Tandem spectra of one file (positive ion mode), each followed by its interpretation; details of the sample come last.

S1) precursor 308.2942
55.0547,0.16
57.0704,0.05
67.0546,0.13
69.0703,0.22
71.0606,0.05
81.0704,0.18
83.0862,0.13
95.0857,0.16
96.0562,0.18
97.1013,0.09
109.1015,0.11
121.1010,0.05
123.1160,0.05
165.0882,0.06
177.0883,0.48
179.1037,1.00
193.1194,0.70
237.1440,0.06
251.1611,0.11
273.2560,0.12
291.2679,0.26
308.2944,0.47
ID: Ion formula probably C20H38NO+. Much of the strong signal is not assigned to this ion. Retention 6.6 min. Collision energy 40.

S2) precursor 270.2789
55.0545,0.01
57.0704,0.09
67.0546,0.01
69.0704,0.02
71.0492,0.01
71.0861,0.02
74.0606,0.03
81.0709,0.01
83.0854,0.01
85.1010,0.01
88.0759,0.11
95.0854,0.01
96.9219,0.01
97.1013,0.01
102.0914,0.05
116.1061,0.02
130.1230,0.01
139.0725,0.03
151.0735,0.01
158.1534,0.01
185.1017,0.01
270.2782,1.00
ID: Tentatively Heptadecanamide, CCCCCCCCCCCCCCCCC(N)=O or a related isomer (C17H35NO, [M+H]+). Estimated probability 0.57. Retention 6.6 min. Collision energy 40.
Assigned peaks: 270.2782 = precursor | 158.1534 = C9H20NO+ (loss of C8H16) | 130.1230 = C7H16NO+ (loss of C10H20) | 116.1061 = C6H14NO+ (loss of C11H22) | 102.0914 = C5H12NO+ (loss of C12H24) | 97.1013 = C7H13+ (loss of C10H23NO) | 95.0854 = C7H11+ (loss of C10H25NO) | 88.0759 = C4H10NO+ (loss of C13H26) | 85.1010 = C6H13+ (loss of C11H23NO) | 83.0854 = C6H11+ (loss of C11H25NO) | 81.0709 = C6H9+ (loss of C11H27NO) | 74.0606 = C3H8NO+ (loss of C14H28) | 71.0861 = C5H11+ (loss of C12H25NO) | 71.0492 = C4H7O+ (loss of C13H29N) | 69.0704 = C5H9+ | 67.0546 = C5H7+ | 57.0704 = C4H9+ | 55.0545 = C4H7+
Possible structures for C17H35NO [M+H]+ (probability): 57% Heptadecanamide, CCCCCCCCCCCCCCCCC(N)=O | 43% something else

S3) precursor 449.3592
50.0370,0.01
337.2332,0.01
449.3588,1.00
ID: Ion formula probably C26H50NaO4+. This scan alone may not settle the call. Retention 6.6 min. Collision energy 40.

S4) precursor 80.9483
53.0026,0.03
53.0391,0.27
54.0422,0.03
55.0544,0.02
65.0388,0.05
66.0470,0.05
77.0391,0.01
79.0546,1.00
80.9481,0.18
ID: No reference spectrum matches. No confident formula. The spectrum may be mixed. Retention 6.6 min. Collision energy 40.

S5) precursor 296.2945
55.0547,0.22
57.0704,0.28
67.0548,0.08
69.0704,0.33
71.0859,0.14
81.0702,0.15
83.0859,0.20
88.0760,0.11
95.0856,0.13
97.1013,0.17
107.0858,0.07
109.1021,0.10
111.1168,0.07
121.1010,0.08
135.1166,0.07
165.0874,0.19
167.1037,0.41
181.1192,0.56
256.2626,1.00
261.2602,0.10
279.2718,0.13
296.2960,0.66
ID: The ion is C19H38NO+. Retention 6.6 min. Collision energy 40.

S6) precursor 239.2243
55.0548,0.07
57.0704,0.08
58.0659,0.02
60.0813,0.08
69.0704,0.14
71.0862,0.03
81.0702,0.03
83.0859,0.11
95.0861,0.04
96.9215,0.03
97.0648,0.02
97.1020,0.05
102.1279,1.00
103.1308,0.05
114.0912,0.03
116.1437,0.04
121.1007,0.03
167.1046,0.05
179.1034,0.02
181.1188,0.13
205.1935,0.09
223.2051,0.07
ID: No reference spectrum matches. No confident formula. Small ions: 102.1279 C6H16N+, 60.0813 C3H10N+. Retention 6.7 min. Collision energy 40.

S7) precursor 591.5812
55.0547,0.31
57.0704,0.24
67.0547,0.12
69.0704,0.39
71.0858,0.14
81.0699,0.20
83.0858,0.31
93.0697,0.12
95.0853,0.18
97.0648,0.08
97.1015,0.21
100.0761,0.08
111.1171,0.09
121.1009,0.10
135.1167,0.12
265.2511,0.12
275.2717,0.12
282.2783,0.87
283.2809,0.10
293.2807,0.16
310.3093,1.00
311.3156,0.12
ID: Ion formula probably C38H75N2O2+. Estimated probability 0.67. Retention 6.7 min. Collision energy 40.
Assigned peaks: 282.2783 = C18H36NO+ | 135.1167 = C10H15+ | 121.1009 = C9H13+ | 111.1171 = C8H15+ | 100.0761 = C5H10NO+ | 97.1015 = C7H13+ | 97.0648 = C6H9O+ | 95.0853 = C7H11+ | 93.0697 = C7H9+ | 83.0858 = C6H11+ | 81.0699 = C6H9+ | 71.0858 = C5H11+ | 69.0704 = C5H9+ | 67.0547 = C5H7+ | 57.0704 = C4H9+ | 55.0547 = C4H7+

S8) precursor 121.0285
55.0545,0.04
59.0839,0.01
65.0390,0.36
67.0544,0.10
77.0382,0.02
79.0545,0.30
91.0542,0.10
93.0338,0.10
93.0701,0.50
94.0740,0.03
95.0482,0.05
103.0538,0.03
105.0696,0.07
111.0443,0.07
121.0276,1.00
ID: The ion is C7H5O2+. The spectrum may be mixed. Retention 6.7 min. Collision energy 40.

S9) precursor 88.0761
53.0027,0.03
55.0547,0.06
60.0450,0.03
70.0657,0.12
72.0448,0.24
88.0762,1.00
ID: Ion C4H10NO+, likely [M+H]+ of C4H9NO; structure open. Estimated probability 0.88. The spectrum may be mixed. Retention 6.7 min. Collision energy 40.
Assigned peaks: 88.0762 = precursor | 72.0448 = C3H6NO+ (loss of CH4) | 70.0657 = C4H8N+ (loss of H2O) | 60.0450 = C2H6NO+ (loss of C2H4)
Possible structures for C4H9NO [M+H]+ (probability): 18% Butyramide, CCCC(N)=O | 15% Dimethylacetamide, CC(=O)N(C)C | 6% Isobutyramide, CC(C)C(N)=O | 6% 3-aminobut-3-en-1-ol, C=C(N)CCO | 55% something else

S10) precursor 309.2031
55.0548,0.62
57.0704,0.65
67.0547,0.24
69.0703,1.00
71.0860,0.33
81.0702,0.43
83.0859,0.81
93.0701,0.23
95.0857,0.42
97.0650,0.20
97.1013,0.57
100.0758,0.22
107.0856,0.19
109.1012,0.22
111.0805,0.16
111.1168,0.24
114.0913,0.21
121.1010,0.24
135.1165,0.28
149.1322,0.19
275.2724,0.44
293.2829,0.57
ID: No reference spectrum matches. No confident formula. Small ions: 114.0913 C6H12NO+, 111.1168 C8H15+, 111.0805 C7H11O+, 109.1012 C8H13+, 107.0856 C8H11+, 100.0758 C5H10NO+, 97.1013 C7H13+, 97.0650 C6H9O+, 95.0857 C7H11+, 93.0701 C7H9+, 83.0859 C6H11+, 81.0702 C6H9+, 71.0860 C5H11+, 69.0703 C5H9+, 67.0547 C5H7+, 57.0704 C4H9+, 55.0548 C4H7+. Retention 6.7 min. Collision energy 40.

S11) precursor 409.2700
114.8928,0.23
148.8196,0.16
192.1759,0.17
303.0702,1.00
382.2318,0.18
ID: Ion formula probably C22H42KO4+. Another ion of the same compound would help confirm this. The spectrum may be mixed. Retention 6.7 min. Collision energy 40.

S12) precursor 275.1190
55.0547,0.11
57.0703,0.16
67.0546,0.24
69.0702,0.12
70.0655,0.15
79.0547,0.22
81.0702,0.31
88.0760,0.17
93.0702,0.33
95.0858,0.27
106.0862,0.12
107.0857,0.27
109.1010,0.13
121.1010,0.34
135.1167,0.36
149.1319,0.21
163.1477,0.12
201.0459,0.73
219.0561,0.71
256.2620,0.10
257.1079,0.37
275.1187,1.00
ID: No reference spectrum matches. No confident formula. Neutral losses: C4H8 to 219.0561. Small ions: 163.1477 C12H19+, 135.1167 C10H15+, 121.1010 C9H13+, 109.1010 C8H13+, 107.0857 C8H11+, 106.0862 C4H12NO2+, 95.0858 C7H11+, 93.0702 C7H9+, 88.0760 C4H10NO+, 81.0702 C6H9+, 79.0547 C6H7+, 70.0655 C4H8N+, 69.0702 C5H9+, 67.0546 C5H7+, 57.0703 C4H9+, 55.0547 C4H7+. The spectrum may be mixed. Retention 6.7 min. Collision energy 40.

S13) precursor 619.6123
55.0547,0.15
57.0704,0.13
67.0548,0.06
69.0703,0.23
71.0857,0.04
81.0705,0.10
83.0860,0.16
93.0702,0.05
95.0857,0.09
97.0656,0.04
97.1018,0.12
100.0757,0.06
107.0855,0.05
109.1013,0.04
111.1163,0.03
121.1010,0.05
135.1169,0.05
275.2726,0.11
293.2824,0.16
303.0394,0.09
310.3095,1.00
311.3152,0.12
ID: Ion formula probably C40H79N2O2+. Retention 6.7 min. Collision energy 40.

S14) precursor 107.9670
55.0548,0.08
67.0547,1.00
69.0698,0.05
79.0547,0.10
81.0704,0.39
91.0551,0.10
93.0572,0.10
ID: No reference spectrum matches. No confident formula. Retention 6.7 min. Collision energy 40.

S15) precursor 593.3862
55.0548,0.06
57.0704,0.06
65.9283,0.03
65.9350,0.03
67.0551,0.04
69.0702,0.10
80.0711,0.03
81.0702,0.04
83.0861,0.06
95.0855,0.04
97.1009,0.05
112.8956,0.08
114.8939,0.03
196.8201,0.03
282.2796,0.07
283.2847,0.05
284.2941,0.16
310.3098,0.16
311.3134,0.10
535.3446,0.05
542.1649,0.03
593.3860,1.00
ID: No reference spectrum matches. No confident formula. Small ions: 97.1009 C7H13+, 95.0855 C7H11+, 83.0861 C6H11+, 81.0702 C6H9+, 69.0702 C5H9+, 57.0704 C4H9+, 55.0548 C4H7+. Retention 6.7 min. Collision energy 40.

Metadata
Source: Homo sapiens
MS platform: Thermo Q Exactive HF-X Orbitrap
Material: gastric cancer cells
Method: positive ion mode
Genotype: non-targeting control shRNA
Strain: SNU-668 Erastin-resistant
Run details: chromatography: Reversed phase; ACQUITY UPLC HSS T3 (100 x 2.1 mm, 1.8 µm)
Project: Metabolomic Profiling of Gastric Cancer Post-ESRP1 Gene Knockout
